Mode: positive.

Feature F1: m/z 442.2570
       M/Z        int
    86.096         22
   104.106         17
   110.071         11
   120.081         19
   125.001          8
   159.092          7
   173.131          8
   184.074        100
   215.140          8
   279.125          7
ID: Tentatively the lipid LPC 11:0;O (C19H40NO8P, [M+H]+). A better scan would help confirm this. (p = 0.58). Observed at 270 s.
Fragment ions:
- 86.096: C5H12N+
- 120.081: C8H10N+
- 125.001: C2H6O4P+
- 184.074: C5H15NO4P+

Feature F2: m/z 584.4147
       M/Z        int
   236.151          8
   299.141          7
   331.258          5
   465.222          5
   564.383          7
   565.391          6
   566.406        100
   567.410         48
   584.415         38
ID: C32H58NO8+; most likely C32H57NO8 as [M+H]+. No structure assigned. (p = 0.73). Observed at 327 s.
Fragment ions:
- 566.406: C32H56NO7+ loss of H2O
- 584.415: precursor

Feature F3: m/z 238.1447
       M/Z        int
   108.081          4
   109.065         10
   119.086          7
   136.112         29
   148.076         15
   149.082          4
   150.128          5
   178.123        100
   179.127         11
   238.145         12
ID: C13H20NO3+; most likely C13H19NO3 as [M+H]+. No structure assigned. (p = 0.88). Observed at 343 s.
Fragment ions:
- 108.081: C7H10N+
- 109.065: C7H9O+
- 119.086: C9H11+
- 136.112: C9H14N+
- 148.076: C9H10NO+ loss of C4H10O2
- 150.128: C10H16N+ loss of C3H4O3
- 178.123: C11H16NO+ loss of C2H4O2
- 238.145: precursor

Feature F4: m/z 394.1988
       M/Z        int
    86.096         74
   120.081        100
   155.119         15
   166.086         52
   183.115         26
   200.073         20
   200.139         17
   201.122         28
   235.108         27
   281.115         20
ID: C19H28N3O6+; most likely C19H27N3O6 as [M+H]+. No structure assigned. (p = 0.99). Observed at 245 s.
Candidates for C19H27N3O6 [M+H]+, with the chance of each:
- Leu-Asp-Phe, CC(C)CC(N)C(=O)NC(CC(=O)O)C(=O)NC(Cc1ccccc1)C(=O)O (0.30)
- Ile-Asp-Phe, CCC(C)C(N)C(=O)NC(CC(=O)O)C(=O)NC(Cc1ccccc1)C(=O)O (0.04)
- none of these (0.66)
Fragment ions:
- 86.096: C5H12N+
- 120.081: C8H10N+
- 166.086: C9H12NO2+
- 200.139: C9H18N3O2+
- 201.122: C9H17N2O3+
- 235.108: C12H15N2O3+
- 281.115: C16H15N3O2+•

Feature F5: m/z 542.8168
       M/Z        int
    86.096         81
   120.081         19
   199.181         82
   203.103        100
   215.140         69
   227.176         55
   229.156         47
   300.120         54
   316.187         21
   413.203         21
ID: Fragments with one fitting formula: 120.081 C8H10N+, 86.096 C5H12N+. Commonly read as 120.081 (phenylalanine immonium), 86.096 (leucine or isoleucine immonium), though other structures fit. Observed at 249 s.

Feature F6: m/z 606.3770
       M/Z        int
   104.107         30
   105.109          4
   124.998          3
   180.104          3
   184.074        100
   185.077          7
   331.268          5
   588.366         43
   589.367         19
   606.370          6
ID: Precursor loses H2O to 588.366. Fragments with one fitting formula: 104.107 C5H14NO+. Commonly read as 104.107 (choline), though other structures fit. Observed at 326 s.

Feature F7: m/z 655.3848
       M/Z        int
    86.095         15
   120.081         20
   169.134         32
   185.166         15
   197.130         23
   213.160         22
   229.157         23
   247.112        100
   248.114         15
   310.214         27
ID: Tentative composition C31H55N6O7S+. (p = 0.73). Observed at 263 s.
Fragment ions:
- 120.081: C8H10N+
- 169.134: C9H17N2O+
- 213.160: C11H21N2O2+
- 229.157: C14H19N3+•

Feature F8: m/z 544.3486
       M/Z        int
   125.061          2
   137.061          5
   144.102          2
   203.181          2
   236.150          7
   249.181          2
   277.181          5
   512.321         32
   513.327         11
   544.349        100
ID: Precursor loses CH4O to 512.321. Fragments with one fitting formula: 144.102 C7H14NO2+. Observed at 325 s.

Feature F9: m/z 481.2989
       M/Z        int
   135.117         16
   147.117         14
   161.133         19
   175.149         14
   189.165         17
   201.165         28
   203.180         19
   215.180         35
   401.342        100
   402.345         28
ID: C27H45O5S+; most likely C27H48O7S as [M+H-2H2O]+. No structure assigned. Class: Steroids and steroid derivatives. (p = 0.82). Observed at 374 s.
Fragment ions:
- 135.117: C10H15+
- 147.117: C11H15+
- 161.133: C12H17+
- 203.180: C15H23+
- 215.180: C16H23+
- 401.342: C27H45O2+ loss of SO3

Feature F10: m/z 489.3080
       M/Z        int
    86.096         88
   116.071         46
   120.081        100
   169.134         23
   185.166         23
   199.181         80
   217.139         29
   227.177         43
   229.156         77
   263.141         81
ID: C26H41N4O5+; most likely C26H40N4O5 as [M+H]+. No structure assigned. (p = 0.85). Observed at 271 s.
Fragment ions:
- 86.096: C5H12N+
- 116.071: C5H10NO2+
- 120.081: C8H10N+
- 169.134: C9H17N2O+
- 185.166: C10H21N2O+
- 199.181: C11H23N2O+
- 229.156: C14H19N3+•
- 263.141: C17H17N3+•

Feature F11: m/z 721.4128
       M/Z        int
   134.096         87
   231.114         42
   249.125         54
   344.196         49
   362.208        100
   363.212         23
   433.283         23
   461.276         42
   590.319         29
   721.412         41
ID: Tentative composition C35H57N6O10+. (p = 0.58). Observed at 278 s.
Fragment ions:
- 134.096: C9H12N+
- 249.125: C16H15N3+•
- 344.196: C19H26N3O3+
- 433.283: C28H37N2O2+
- 461.276: C24H37N4O5+
- 590.319: C29H44N5O8+
- 721.412: precursor

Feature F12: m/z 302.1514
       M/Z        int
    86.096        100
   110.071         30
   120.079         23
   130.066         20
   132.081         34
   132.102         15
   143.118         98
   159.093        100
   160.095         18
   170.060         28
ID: [M+H]+ of C16H19N3O3; probably trp-pro, NC(Cc1c[nH]c2ccccc12)C(=O)N1CCCC1C(=O)O or a near isomer. (p = 0.76). Observed at 237 s.
Candidates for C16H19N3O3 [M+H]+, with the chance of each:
- trp-pro, NC(Cc1c[nH]c2ccccc12)C(=O)N1CCCC1C(=O)O (0.76)
- none of these (0.24)
Fragment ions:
- 86.096: C5H12N+
- 110.071: C5H8N3+
- 130.066: C9H8N+
- 132.081: C9H10N+
- 132.102: C6H14NO2+
- 143.118: C7H15N2O+
- 170.060: C11H8NO+

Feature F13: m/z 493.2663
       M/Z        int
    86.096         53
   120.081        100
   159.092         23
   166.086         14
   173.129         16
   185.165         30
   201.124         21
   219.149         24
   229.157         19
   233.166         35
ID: C24H37N4O7+; most likely C24H36N4O7 as [M+H]+. No structure assigned. (p = 0.85). Observed at 250 s.
Fragment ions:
- 86.096: C5H12N+
- 120.081: C8H10N+
- 159.092: C10H11N2+
- 166.086: C9H12NO2+
- 173.129: C8H17N2O2+
- 185.165: C10H21N2O+
- 201.124: C9H17N2O3+
- 219.149: C13H19N2O+
- 229.157: C14H19N3+•
- 233.166: C14H21N2O+

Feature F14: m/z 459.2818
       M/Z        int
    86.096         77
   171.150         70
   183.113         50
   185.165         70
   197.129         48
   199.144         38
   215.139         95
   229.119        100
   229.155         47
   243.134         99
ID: C21H39N4O7+; most likely C21H38N4O7 as [M+H]+. No structure assigned. (p = 0.74). Observed at 238 s.
Candidates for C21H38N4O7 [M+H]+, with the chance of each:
- CC(C)CC(NC(=O)C(CCC(=O)O)NC(=O)C(NC(=O)C(N)C(C)C)C(C)C)C(=O)O (in silico) (0.08)
- CCC(C)C(NC(=O)C(CCC(=O)O)NC(=O)C(NC(=O)C(N)C(C)C)C(C)C)C(=O)O (in silico) (0.03)
- none of these (0.89)
Fragment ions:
- 86.096: C5H12N+
- 183.113: C9H15N2O2+
- 185.165: C10H21N2O+
- 197.129: C10H17N2O2+
- 199.144: C10H19N2O2+
- 215.139: C10H19N2O3+
- 229.119: C10H17N2O4+
- 229.155: C11H21N2O3+
- 243.134: C11H19N2O4+

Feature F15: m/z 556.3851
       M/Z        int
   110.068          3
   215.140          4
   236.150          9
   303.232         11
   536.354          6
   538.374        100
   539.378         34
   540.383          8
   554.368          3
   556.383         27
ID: Tentative composition C30H54NO8+. (p = 0.69). Observed at 304 s.
Fragment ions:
- 236.150: C10H22NO5+
- 303.232: C20H31O2+
- 538.374: C30H52NO7+ loss of H2O
- 556.383: precursor

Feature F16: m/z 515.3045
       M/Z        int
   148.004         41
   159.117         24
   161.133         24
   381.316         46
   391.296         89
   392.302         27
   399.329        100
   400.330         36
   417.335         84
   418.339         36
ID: C27H47O7S+; most likely C27H46O7S as [M+H]+. No structure assigned. Observed at 356 s.

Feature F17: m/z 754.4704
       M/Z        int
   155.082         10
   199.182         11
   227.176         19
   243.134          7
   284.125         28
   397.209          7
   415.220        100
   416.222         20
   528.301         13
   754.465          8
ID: Tentative composition C36H64N7O10+. (p = 0.69). Observed at 274 s.
Fragment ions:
- 155.082: C7H11N2O2+
- 227.176: C12H23N2O2+
- 397.209: C18H29N4O6+
- 528.301: C24H42N5O8+
- 754.465: precursor

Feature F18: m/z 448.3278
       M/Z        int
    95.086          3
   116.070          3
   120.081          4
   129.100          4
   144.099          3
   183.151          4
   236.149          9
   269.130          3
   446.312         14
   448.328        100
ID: Fragments with one fitting formula: 120.081 C8H10N+, 116.070 C5H10NO2+. Commonly read as 120.081 (phenylalanine immonium), though other structures fit. Ranked ion formulas (unconfirmed): C23H46NO7+ 0.43. Observed at 301 s.

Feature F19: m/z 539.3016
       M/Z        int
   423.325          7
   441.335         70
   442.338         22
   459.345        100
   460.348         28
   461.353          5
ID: C27H48NaO7S+; most likely C27H48O7S as [M+Na]+. No structure assigned. Class: Steroids and steroid derivatives. (p = 0.87). Observed at 375 s.
Fragment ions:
- 423.325: C24H48NaO2S+
- 441.335: C27H46NaO3+ loss of H2O4S
- 459.345: C27H48NaO4+ loss of SO3

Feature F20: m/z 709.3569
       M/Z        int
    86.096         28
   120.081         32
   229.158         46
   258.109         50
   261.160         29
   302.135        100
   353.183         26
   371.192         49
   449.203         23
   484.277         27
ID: Tentative composition C36H49N6O9+. (p = 0.52). Observed at 267 s.
Fragment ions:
- 86.096: C5H12N+
- 120.081: C8H10N+
- 229.158: C16H21O+
- 258.109: C10H16N3O5+
- 261.160: C15H21N2O2+
- 353.183: C16H25N4O5+
- 371.192: C16H27N4O6+
- 449.203: C21H29N4O7+
- 484.277: C22H38N5O7+

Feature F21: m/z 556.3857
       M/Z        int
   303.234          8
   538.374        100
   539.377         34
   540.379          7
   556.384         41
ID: Tentative composition C30H54NO8+. (p = 0.69). Observed at 307 s.
Fragment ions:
- 538.374: C30H52NO7+ loss of H2O
- 556.384: precursor

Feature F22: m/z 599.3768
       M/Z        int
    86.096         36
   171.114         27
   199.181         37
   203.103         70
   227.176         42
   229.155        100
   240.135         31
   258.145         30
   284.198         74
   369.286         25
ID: C28H51N6O8+; most likely C28H50N6O8 as [M+H]+. No structure assigned. Class: Polypeptides. (p = 0.81). Observed at 258 s.
Fragment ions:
- 86.096: C5H12N+
- 199.181: C11H23N2O+
- 227.176: C12H23N2O2+
- 229.155: C11H21N2O3+
- 258.145: C11H20N3O4+
- 369.286: C19H37N4O3+

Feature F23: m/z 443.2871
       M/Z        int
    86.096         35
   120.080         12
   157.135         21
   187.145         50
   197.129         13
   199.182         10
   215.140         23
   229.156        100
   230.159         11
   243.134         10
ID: Composition C21H39N4O6+; not identified further. A better scan would help confirm this. Observed at 247 s.

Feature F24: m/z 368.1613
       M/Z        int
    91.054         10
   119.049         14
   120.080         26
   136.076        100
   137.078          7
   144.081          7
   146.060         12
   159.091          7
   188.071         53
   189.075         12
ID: [M+H]+ of C20H21N3O4; probably YW dipeptide, NC(Cc1ccc(O)cc1)C(=O)NC(Cc1c[nH]c2ccccc12)C(=O)O or a near isomer. Class: Carboxylic acids and derivatives. (p = 0.72). Observed at 237 s.
Candidates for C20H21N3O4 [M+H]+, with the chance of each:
- YW dipeptide, NC(Cc1ccc(O)cc1)C(=O)NC(Cc1c[nH]c2ccccc12)C(=O)O (0.72)
- none of these (0.28)
Fragment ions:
- 91.054: C7H7+
- 119.049: C8H7O+
- 120.080: C8H10N+
- 136.076: C8H10NO+
- 144.081: C10H10N+
- 146.060: C9H8NO+
- 159.091: C10H11N2+
- 188.071: C11H10NO2+

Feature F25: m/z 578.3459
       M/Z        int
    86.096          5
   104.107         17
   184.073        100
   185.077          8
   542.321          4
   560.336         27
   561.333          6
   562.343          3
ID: Tentatively the lipid LPC 20:3;O2 (C28H52NO9P, [M+H]+). (p = 0.55). Observed at 306 s.
Fragment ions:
- 86.096: C5H12N+
- 104.107: C5H14NO+
- 184.073: C5H15NO4P+
- 560.336: C28H51NO8P+ loss of H2O

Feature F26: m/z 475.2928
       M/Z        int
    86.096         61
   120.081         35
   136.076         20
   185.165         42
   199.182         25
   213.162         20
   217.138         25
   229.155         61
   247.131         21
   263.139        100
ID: Tentative composition C25H39N4O5+. (p = 0.68). Observed at 262 s.
Fragment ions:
- 86.096: C5H12N+
- 120.081: C8H10N+
- 136.076: C8H10NO+
- 185.165: C10H21N2O+
- 229.155: C11H21N2O3+
- 247.131: C13H17N3O2+•
- 263.139: C14H19N2O3+

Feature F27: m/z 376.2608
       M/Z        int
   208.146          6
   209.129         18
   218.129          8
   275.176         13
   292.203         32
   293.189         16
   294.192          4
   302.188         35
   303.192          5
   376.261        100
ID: Likely CC(C)(C)C(=O)Nc1cc(NC(=O)C(C)(C)C)cc(NC(=O)C(C)(C)C)c1 (C21H33N3O3, [M+H]+). Class: Benzene and substituted derivatives. (p = 0.71). Observed at 371 s.
Candidates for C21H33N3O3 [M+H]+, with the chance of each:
- CC(C)(C)C(=O)Nc1cc(NC(=O)C(C)(C)C)cc(NC(=O)C(C)(C)C)c1 (0.71)
- none of these (0.29)
Fragment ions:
- 208.146: C13H20O2+•
- 218.129: C12H16N3O+
- 275.176: C16H23N2O2+ (*c1cc(NC(=O)C(C)(C)C)cc(NC(=O)C(C)(C)C)c1)
- 302.188: C19H26O3+•
- 376.261: precursor

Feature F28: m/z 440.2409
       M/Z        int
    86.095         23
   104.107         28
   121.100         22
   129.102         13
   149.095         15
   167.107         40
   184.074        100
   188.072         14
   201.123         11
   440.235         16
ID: Tentatively the lipid PC 11:0 (C19H38NO8P, [M+H]+). A better scan would help confirm this. (p = 0.89). Observed at 276 s.
Fragment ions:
- 86.095: C5H12N+
- 104.107: C5H14NO+
- 121.100: C9H13+
- 149.095: C10H13O+
- 167.107: C10H15O2+
- 184.074: C5H15NO4P+

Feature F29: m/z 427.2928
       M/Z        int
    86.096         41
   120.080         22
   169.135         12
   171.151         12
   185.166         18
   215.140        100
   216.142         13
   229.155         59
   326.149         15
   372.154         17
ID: C21H39N4O5+; most likely C21H38N4O5 as [M+H]+. No structure assigned. (p = 0.89). Observed at 242 s.
Candidates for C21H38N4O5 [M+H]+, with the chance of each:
- CC(C)CC(NC(=O)C(N)C(C)C)C(=O)N1CCCC1C(=O)NC(C(=O)O)C(C)C (0.07)
- CCC(C)C(NC(=O)C(N)C(C)C)C(=O)N1CCCC1C(=O)NC(C(=O)O)C(C)C (in silico) (0.03)
- CC(C)CC(N)C(=O)NC(C(=O)N1CCCC1C(=O)NC(C(=O)O)C(C)C)C(C)C (in silico) (0.03)
- none of these (0.87)
Fragment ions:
- 86.096: C5H12N+
- 120.080: C8H10N+
- 215.140: C10H19N2O3+
- 229.155: C11H21N2O3+

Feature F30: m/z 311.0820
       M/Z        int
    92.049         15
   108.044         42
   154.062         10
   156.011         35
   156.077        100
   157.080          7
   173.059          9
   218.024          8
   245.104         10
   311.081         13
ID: Likely Sulfadimethoxine, COc1cc(NS(=O)(=O)c2ccc(N)cc2)nc(OC)n1 (C12H14N4O4S, [M+H]+). Class: Benzene and substituted derivatives. (p = 0.79). Observed at 294 s.
Candidates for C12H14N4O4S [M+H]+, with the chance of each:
- Sulfadimethoxine, COc1cc(NS(=O)(=O)c2ccc(N)cc2)nc(OC)n1 (0.79)
- sulphamoprine, COc1cc(OC)nc(NS(=O)(=O)c2ccc(N)cc2)n1 (0.09)
- Sulfadoxine, COc1ncnc(NS(=O)(=O)c2ccc(N)cc2)c1OC (0.05)
- none of these (0.07)
Fragment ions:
- 92.049: C6H6N+ (*c1ccc(N)cc1)
- 108.044: C6H6NO+
- 154.062: C6H8N3O2+ (*Nc1cc(OC)nc(OC)n1)
- 156.011: C6H6NO2S+ (*S(=O)(=O)c1ccc(N)cc1)
- 156.077: C6H10N3O2+ (*Nc1cc(OC)nc(OC)n1)
- 245.104: C12H13N4O2+ loss of H2O2S
- 311.081: precursor

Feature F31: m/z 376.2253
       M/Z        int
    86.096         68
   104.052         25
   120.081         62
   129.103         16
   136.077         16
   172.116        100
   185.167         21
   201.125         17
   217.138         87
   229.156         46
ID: Tentative composition C17H34N3O4S+. A better scan would help confirm this. (p = 0.72). Observed at 252 s.
Fragment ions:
- 86.096: C5H12N+
- 104.052: C4H10NS+
- 120.081: C8H10N+
- 136.077: C8H10NO+
- 172.116: C9H18NS+
- 201.125: C12H15N3+•
- 217.138: C10H21N2OS+

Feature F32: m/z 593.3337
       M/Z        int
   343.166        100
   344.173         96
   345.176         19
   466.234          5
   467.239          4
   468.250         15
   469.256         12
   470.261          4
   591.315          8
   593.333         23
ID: C33H45N4O6+; most likely C33H44N4O6 as [M+H]+. No structure assigned. Class: Tetrapyrroles and derivatives. (p = 0.88). Observed at 281 s.
Candidates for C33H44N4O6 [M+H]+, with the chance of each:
- CCC1=C(C)C(=O)NC1CC1=NC(=Cc2[nH]c(CC3NC(=O)C(CC)C3C)c(C)c2CCC(=O)O)C(CCC(=O)O)=C1C (in silico) (0.12)
- CCC=C(C)C(Cc1[nH]c(C=C2N=C(CC3NC(=O)C(C)=C3CC)C(C)=C2CCC(=O)O)c(CCC(=O)O)c1C)NC=O (0.04)
- none of these (0.84)
Fragment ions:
- 343.166: C19H23N2O4+
- 344.173: C19H24N2O4+•
- 466.234: C26H32N3O5+
- 468.250: C26H34N3O5+
- 593.333: precursor

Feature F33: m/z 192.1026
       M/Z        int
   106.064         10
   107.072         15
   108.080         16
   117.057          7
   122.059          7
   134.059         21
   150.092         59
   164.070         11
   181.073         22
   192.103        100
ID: Composition C11H14NO2+; not identified further. A better scan would help confirm this. (p = 0.98). Observed at 249 s.
Fragment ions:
- 106.064: C7H8N+ loss of C4H6O2
- 107.072: C7H9N+•
- 108.080: C7H10N+ loss of C4H4O2
- 117.057: C8H7N+•
- 134.059: C8H8NO+ loss of C3H6O
- 150.092: C9H12NO+ loss of C2H2O
- 164.070: C9H10NO2+ loss of C2H4
- 192.103: precursor

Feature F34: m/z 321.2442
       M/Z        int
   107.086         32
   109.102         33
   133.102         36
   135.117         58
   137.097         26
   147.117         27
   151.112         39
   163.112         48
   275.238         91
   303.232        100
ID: Tentatively 12,15-Epoxy-13,14-dimethyloctadeca-12,14,16-trienoic acid, CC=Cc1oc(CCCCCCCCCCC(=O)O)c(C)c1C or a related isomer (C20H32O3, [M+H]+). (p = 0.56). Observed at 368 s.
Candidates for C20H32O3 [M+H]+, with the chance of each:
- 12,15-Epoxy-13,14-dimethyloctadeca-12,14,16-trienoic acid, CC=Cc1oc(CCCCCCCCCCC(=O)O)c(C)c1C (0.56)
- 6-Oxocativic acid, CC1=CC(=O)C2C(C)(C)CCCC2(C)C1CCC(C)CC(=O)O (0.06)
- none of these (0.38)
Fragment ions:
- 107.086: C8H11+
- 109.102: C8H13+
- 133.102: C10H13+
- 135.117: C10H15+
- 137.097: C9H13O+
- 147.117: C11H15+
- 151.112: C10H15O+
- 163.112: C11H15O+
- 303.232: C20H31O2+ loss of H2O

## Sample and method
Organism: Kyphosus vaigiensis
Mass spectrometer: maXis
Study design: Untargeted metabolomics of gut sections from Kyphosus fish fed monodiets of seaweeds (Sargassum, Gracilaria or a mixture) in captivity, compared with wild-caught fish. The design compares diets and gut sections.
Preparation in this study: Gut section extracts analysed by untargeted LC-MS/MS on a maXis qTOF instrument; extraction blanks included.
Treatment: mixed Sargassum and Gracilaria diet
Material: gut (foregut or midgut)
Setting: farmed
Data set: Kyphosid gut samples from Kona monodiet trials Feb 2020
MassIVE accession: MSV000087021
